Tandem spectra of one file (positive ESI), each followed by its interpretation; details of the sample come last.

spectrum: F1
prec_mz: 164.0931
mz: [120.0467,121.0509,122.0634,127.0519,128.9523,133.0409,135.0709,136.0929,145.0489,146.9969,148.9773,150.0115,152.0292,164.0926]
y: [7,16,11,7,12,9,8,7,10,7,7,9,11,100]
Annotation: [M+H]+ of C7H9N5, probably 6-dimethylaminopurine, CN(C)c1ncnc2nc[nH]c12. Eluted at 36 s.

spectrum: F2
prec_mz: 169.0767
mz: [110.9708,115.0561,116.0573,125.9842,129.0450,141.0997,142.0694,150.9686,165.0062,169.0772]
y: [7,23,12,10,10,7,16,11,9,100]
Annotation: C11H9N2+; most likely C11H8N2 as [M+H]+. No structure assigned. Eluted at 180 s.

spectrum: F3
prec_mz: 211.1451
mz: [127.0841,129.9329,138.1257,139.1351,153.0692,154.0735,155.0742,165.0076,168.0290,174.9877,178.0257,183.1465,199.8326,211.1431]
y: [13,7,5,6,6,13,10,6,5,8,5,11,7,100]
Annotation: Tentatively Cyclo(proline-leucine), CC(C)CC1NC(=O)C2CCCN2C1=O or a related isomer (C11H18N2O2, [M+H]+). Eluted at 185 s.

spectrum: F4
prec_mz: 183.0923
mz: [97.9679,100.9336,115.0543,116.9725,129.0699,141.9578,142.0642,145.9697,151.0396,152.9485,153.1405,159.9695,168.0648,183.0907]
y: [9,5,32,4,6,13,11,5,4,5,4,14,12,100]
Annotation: Ion formula probably C12H11N2+. Eluted at 202 s.

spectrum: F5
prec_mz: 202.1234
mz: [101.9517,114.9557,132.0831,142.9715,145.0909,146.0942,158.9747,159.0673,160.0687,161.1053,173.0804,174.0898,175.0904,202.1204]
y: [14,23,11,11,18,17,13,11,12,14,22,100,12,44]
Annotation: Neutral losses: C2H4 to 174.0898. Ion formula probably C13H16NO+. Some main peaks are unassigned, so the spectrum may be mixed. Eluted at 230 s.

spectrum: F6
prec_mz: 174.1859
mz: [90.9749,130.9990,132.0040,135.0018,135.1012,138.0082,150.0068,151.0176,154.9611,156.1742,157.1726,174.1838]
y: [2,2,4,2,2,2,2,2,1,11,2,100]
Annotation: Neutral losses: H2O to 156.1742. Ion formula probably C10H24NO+. Eluted at 266 s.

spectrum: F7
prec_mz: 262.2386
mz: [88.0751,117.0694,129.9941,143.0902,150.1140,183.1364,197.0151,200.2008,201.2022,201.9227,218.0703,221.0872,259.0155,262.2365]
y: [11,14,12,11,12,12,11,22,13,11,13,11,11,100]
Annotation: Ion formula probably C14H32NO3+. Eluted at 282 s.

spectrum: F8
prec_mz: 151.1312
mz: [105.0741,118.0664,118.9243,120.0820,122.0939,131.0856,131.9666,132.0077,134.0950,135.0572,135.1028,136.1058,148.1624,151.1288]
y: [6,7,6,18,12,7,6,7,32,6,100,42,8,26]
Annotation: Ion formula probably C10H16N+. The selected precursor is its M+1 isotope peak. Eluted at 302 s.

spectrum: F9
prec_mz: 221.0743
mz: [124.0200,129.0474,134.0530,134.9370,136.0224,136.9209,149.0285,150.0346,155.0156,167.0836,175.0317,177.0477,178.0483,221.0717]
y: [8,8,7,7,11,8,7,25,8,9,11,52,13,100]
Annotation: Neutral losses: C2H6O to 175.0317. [M+H]+ of C11H12N2OS, probably 2-(4-Morpholinyl)benzothiazole, c1ccc2sc(N3CCOCC3)nc2c1. Likely class: Benzothiazoles. Eluted at 310 s.
Candidates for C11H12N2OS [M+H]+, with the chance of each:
  2-(4-Morpholinyl)benzothiazole, c1ccc2sc(N3CCOCC3)nc2c1: 83%
  other: 17%

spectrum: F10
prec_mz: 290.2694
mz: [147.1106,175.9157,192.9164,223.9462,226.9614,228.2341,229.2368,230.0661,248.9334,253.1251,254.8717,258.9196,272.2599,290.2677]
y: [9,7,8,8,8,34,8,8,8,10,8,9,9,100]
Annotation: No confident formula. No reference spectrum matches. Eluted at 361 s.

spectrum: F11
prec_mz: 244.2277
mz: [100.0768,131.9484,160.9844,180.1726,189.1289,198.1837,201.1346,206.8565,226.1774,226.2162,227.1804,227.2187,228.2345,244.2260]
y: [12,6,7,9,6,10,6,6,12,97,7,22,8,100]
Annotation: Neutral losses: H2O to 226.2162, C2H6O to 198.1837. C14H30NO2+; most likely C14H29NO2 as [M+H]+. No structure assigned. Eluted at 366 s.

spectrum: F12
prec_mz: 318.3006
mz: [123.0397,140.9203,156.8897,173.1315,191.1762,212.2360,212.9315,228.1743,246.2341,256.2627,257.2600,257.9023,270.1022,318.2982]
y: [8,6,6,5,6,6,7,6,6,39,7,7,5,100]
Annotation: Ion formula probably C18H40NO3+. Eluted at 427 s.

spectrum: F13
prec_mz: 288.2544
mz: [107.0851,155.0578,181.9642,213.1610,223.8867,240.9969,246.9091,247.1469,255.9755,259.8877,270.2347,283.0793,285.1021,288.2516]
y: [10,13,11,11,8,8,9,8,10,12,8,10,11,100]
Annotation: The ion is C16H34NO3+. This scan alone may not settle the call. Eluted at 427 s.

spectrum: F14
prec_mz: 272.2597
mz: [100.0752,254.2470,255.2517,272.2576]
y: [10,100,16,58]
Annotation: Neutral losses: H2O to 254.2470. Peaks explained: 254.2470 C16H32NO+, 100.0752 C5H10NO+. C16H34NO2+; most likely C16H33NO2 as [M+H]+. No structure assigned. Eluted at 435 s.
Candidates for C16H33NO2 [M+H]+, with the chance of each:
  CCCCCCCCCCCCN1CCOC(O)C1 (in silico): 11%
  other: 89%

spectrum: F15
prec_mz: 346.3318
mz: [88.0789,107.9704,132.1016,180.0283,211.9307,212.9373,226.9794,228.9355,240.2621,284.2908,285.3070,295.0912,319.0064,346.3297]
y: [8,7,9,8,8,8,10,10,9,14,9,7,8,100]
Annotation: Ion formula probably C20H44NO3+. This scan alone may not settle the call. Eluted at 488 s.

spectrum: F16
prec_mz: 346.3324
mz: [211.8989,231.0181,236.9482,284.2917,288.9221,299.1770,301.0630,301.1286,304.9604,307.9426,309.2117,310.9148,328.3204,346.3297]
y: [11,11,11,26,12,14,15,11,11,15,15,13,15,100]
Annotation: Neutral losses: H2O to 328.3204. Assigned ions: 328.3204 C20H42NO2+, 284.2917 C18H38NO+. Ion formula probably C20H44NO3+. Some main peaks are unassigned, so the spectrum may be mixed. Eluted at 491 s.

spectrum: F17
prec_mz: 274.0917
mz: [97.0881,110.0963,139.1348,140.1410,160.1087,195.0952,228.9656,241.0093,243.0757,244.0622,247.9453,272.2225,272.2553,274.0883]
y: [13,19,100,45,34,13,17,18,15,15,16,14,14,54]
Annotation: No confident formula. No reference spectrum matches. Eluted at 492 s.

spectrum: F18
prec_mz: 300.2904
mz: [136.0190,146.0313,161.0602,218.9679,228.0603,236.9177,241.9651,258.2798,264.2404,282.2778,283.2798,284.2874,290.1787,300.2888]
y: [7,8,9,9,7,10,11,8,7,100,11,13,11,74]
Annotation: Neutral losses: H2O to 282.2778. Main product ions: 282.2778 C18H36NO+, 258.2798 C16H36NO+. C18H38NO2+; most likely C18H37NO2 as [M+H]+. No structure assigned. Eluted at 498 s.

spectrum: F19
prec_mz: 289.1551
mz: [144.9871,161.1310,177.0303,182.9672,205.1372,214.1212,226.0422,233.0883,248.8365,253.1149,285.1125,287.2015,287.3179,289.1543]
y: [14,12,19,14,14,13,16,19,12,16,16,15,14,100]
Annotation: Ion formula probably C12H27NaO4P+. This scan alone may not settle the call. Eluted at 531 s.

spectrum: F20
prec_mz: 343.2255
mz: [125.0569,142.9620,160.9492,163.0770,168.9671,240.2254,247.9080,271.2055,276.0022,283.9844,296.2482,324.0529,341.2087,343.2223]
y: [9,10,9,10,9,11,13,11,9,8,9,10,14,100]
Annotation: Ion formula probably C20H32NaO3+. This ion alone may not settle the call. Eluted at 539 s.

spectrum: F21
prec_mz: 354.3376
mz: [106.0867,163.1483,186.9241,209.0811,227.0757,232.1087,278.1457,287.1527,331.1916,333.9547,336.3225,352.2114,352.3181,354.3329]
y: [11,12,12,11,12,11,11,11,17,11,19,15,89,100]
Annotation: Neutral losses: H2O to 336.3225. Main product ions: 336.3225 C22H42NO+, 163.1483 C12H19+, 106.0867 C4H12NO2+. Ion formula probably C22H44NO2+. Eluted at 542 s.

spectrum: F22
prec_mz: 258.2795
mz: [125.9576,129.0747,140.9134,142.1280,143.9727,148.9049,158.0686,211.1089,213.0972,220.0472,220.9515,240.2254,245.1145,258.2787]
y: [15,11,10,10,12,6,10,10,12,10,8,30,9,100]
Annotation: Ion formula probably C16H36NO+. This scan alone may not settle the call. Eluted at 553 s.

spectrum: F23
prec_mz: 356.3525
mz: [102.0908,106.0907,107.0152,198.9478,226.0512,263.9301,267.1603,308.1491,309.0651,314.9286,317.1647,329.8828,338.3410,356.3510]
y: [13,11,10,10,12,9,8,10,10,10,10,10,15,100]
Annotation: Neutral losses: H2O to 338.3410. Fragments: 338.3410 C22H44NO+, 102.0908 C5H12NO+. Ion formula probably C22H46NO2+. Eluted at 559 s.

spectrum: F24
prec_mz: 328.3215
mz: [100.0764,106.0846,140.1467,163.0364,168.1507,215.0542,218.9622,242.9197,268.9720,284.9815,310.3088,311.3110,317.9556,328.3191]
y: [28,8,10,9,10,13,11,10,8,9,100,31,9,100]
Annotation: Neutral losses: H2O to 310.3088. Fragments: 310.3088 C20H40NO+, 106.0846 C4H12NO2+, 100.0764 C5H10NO+. C20H42NO2+; most likely C20H41NO2 as [M+H]+. No structure assigned. Eluted at 560 s.

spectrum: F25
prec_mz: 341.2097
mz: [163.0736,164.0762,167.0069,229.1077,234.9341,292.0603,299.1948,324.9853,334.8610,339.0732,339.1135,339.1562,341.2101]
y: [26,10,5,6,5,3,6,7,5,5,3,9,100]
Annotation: Neutral losses: C2H2O to 299.1948. Ion formula probably C22H29O3+. This scan alone may not settle the call. Eluted at 583 s.

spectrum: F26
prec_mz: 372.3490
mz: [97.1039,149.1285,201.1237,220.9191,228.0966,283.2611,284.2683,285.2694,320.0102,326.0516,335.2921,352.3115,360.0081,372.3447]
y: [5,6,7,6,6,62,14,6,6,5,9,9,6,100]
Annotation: Ion formula probably C22H46NO3+. Eluted at 587 s.

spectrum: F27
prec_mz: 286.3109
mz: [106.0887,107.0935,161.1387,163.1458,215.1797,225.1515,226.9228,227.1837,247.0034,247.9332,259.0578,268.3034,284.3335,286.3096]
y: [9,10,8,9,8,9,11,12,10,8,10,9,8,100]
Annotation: Ion formula probably C18H40NO+. This scan alone may not settle the call. Eluted at 613 s.

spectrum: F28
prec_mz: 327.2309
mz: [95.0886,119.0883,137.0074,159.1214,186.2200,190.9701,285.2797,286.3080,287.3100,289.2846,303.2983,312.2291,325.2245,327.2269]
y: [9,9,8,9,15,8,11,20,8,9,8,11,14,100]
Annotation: The ion is C20H32NaO2+. This ion alone may not settle the call. Eluted at 633 s.

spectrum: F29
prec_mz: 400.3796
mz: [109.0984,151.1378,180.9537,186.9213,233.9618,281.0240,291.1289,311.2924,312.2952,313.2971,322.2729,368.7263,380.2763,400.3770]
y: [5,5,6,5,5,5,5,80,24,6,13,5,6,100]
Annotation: Ion formula probably C24H50NO3+. Eluted at 646 s.

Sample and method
Organism: Streptococcus gordonii
MS platform: maXis
This injection: material: biofilm extract
Study: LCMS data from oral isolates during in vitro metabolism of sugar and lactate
